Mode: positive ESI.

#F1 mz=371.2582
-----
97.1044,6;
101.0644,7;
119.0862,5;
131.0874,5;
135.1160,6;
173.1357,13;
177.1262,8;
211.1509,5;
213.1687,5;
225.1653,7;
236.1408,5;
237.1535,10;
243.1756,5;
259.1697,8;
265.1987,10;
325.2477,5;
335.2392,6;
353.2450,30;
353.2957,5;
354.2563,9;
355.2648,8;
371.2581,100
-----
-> Ion formula probably C24H35O3+. It comes off at 276 s.

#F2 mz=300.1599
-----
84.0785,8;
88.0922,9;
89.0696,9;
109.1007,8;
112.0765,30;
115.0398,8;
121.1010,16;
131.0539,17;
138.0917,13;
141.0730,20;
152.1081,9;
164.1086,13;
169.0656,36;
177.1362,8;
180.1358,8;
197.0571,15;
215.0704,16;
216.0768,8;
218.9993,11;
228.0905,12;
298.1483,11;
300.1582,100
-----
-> Fragments with one fitting formula: 138.0917 C8H12NO+, 121.1010 C9H13+, 115.0398 C5H7O3+, 112.0765 C6H10NO+. No confident formula. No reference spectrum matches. It comes off at 272 s.

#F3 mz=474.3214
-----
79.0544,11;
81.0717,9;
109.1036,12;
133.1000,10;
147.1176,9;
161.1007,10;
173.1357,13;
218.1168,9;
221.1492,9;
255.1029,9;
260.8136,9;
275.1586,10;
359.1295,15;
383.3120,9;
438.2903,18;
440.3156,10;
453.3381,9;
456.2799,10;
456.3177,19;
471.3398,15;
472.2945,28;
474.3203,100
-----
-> Ion formula probably C28H44NO5+. It comes off at 274 s.

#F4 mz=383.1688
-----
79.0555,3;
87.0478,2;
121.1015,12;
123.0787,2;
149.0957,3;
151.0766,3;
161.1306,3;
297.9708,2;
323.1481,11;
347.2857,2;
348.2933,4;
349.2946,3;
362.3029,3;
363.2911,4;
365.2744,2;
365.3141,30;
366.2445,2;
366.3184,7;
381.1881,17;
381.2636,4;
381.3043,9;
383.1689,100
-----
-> Ion formula probably C17H28NaO8+. A better scan would help confirm this. It comes off at 276 s.

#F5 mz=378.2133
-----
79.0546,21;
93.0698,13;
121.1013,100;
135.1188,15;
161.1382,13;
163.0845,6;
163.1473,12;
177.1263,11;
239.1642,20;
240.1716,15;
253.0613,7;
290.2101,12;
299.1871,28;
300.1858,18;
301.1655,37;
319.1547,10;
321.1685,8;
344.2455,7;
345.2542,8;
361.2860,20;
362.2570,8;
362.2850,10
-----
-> C17H32NO8+; most likely C17H28O8 as [M+NH4]+. No structure assigned. A better scan would help confirm this. It comes off at 278 s.
Possible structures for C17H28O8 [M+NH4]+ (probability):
  [5-acetyloxy-3,3-bis(2-acetyloxyethyl)pentyl] acetate, CC(=O)OCCC(CCOC(C)=O)(CCOC(C)=O)CCOC(C)=O 0.13
  4,6,8-triacetyloxynonan-2-yl acetate, CC(=O)OC(C)CC(CC(CC(C)OC(C)=O)OC(C)=O)OC(C)=O 0.10
  [(2R,3R,4R,5S)-3,4,5-triacetyloxynonan-2-yl] acetate, CCCCC(OC(C)=O)C(OC(C)=O)C(OC(C)=O)C(C)OC(C)=O 0.05
  not listed 0.72
Annotated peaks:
  m/z 79.0546 C6H7+
  m/z 93.0698 C7H9+
  m/z 121.1013 C9H13+
  m/z 239.1642 C14H23O3+ loss of C3H9NO5
  m/z 299.1871 C16H27O5+ loss of CH5NO3
  m/z 301.1655 C15H25O6+ loss of C2H7NO2

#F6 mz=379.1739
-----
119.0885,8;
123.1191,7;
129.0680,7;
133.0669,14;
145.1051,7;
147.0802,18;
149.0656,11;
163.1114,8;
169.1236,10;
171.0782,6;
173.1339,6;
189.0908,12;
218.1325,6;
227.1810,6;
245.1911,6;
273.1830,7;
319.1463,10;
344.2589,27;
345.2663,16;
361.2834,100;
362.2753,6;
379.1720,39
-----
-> Ion formula probably C20H27O7+. A better scan would help confirm this. It comes off at 272 s.

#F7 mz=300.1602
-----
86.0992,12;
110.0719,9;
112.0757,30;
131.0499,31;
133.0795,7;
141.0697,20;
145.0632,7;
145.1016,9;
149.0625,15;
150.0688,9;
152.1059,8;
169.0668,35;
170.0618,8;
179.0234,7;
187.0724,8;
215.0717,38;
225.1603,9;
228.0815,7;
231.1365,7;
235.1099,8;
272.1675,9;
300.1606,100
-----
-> Composition C18H22NO3+; not identified further. A better scan would help confirm this. It comes off at 270 s.

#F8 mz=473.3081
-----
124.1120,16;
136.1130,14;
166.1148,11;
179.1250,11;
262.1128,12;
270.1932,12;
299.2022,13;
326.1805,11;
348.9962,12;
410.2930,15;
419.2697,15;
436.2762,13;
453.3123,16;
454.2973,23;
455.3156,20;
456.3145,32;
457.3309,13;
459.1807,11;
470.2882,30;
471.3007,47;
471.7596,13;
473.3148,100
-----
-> Fragments with one fitting formula: 136.1130 C9H14N+, 124.1120 C8H14N+. No confident formula. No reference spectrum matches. It comes off at 270 s.

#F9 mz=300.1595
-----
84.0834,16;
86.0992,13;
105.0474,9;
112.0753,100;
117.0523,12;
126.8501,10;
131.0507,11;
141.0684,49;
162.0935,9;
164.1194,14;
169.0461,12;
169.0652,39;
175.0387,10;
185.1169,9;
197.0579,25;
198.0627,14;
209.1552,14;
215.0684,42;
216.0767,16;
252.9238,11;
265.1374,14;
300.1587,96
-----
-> Composition C18H22NO3+; not identified further. It comes off at 271 s.

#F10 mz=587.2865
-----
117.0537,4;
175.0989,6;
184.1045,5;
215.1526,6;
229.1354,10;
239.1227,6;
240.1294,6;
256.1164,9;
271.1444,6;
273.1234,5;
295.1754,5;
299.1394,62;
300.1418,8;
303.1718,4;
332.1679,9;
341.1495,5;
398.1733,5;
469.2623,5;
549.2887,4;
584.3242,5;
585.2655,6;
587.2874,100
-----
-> Ion formula probably C33H39N4O6+. Likely class: Tetrapyrroles and derivatives. It comes off at 276 s.
Possible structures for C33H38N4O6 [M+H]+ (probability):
  CC=C1C(=Cc2[nH]c(C=c3[nH]c(=CC4=NC(=O)C(CC)=C4C)c(C)c3CCC(=O)O)c(CCC(=O)O)c2C)N=C(O)C1C 0.14
  CCC1=C(C)C(C=c2[nH]c(=Cc3[nH]c(C=C4NC(=O)C(C)=C4CC)c(C)c3CCC(=O)O)c(CCC(=O)O)c2C)=NC1=O 0.07
  not listed 0.79
Annotated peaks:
  m/z 175.0989 C9H11N4+
  m/z 256.1164 C10H16N4O4+•
  m/z 271.1444 C16H19N2O2+
  m/z 273.1234 C15H17N2O3+
  m/z 299.1394 C17H19N2O3+
  m/z 303.1718 C17H23N2O3+
  m/z 341.1495 C19H21N2O4+
  m/z 398.1733 C21H24N3O5+ loss of C12H15NO
  m/z 469.2623 C29H33N4O2+ loss of C4H6O4
  m/z 587.2874 C33H39N4O6+ precursor

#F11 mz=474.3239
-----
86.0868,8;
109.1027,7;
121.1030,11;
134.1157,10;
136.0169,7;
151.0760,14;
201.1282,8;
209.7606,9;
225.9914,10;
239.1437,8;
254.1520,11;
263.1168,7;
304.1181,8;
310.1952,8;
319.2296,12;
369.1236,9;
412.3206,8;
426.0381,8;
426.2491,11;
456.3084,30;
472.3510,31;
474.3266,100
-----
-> Fragments with one fitting formula: 151.0760 C9H11O2+. No confident formula. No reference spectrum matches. It comes off at 275 s.

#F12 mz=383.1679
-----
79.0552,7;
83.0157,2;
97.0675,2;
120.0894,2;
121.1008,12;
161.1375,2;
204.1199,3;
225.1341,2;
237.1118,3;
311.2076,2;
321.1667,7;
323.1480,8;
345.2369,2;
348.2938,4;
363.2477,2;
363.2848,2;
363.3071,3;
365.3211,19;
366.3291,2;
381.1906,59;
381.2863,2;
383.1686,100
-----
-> Ion formula probably C17H28NaO8+. A better scan would help confirm this. It comes off at 278 s.

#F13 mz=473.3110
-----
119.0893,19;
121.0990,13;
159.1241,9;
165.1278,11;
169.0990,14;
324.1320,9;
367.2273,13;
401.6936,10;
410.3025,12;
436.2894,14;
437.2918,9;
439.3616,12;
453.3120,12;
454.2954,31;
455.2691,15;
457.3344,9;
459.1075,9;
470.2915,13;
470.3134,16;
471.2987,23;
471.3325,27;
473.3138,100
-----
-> Losses from the precursor: 2 H2O to 437.2918. Fragments with one fitting formula: 165.1278 C11H17O+, 159.1241 C6H15N4O+. No confident formula. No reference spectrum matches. It comes off at 271 s.

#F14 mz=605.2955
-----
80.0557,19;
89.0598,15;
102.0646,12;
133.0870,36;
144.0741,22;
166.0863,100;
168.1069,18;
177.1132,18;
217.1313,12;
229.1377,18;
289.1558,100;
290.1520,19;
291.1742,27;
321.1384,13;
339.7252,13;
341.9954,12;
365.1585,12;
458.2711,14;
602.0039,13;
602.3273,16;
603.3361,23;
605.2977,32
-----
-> C33H41N4O7+; most likely C33H40N4O7 as [M+H]+. No structure assigned. A better scan would help confirm this. It comes off at 269 s.
Annotated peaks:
  m/z 166.0863 C9H12NO2+
  m/z 289.1558 C16H21N2O3+
  m/z 290.1520 C17H22O4+•
  m/z 321.1384 C23H17N2+
  m/z 365.1585 C17H23N3O6+•
  m/z 458.2711 C30H36NO3+ loss of C3H5N3O4
  m/z 605.2977 C33H41N4O7+ precursor

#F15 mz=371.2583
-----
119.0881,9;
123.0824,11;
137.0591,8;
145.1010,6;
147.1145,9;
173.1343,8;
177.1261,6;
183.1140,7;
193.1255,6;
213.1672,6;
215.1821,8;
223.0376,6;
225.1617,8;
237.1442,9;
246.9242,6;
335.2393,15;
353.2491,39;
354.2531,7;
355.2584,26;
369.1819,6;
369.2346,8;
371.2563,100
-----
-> Losses from the precursor: H2O to 353.2491, 2 H2O to 335.2393. No confident formula. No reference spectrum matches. It comes off at 277 s.

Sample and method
Organism or sample type: Homo sapiens
Mass spectrometer: maXis
Study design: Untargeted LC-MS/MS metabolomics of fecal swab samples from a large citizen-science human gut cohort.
Material: feces
Clinical group: unhealthy (not otherwise specified)
Extract: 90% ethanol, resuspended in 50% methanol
Dataset: AmericanGut3K dataset
Tags: Fecal
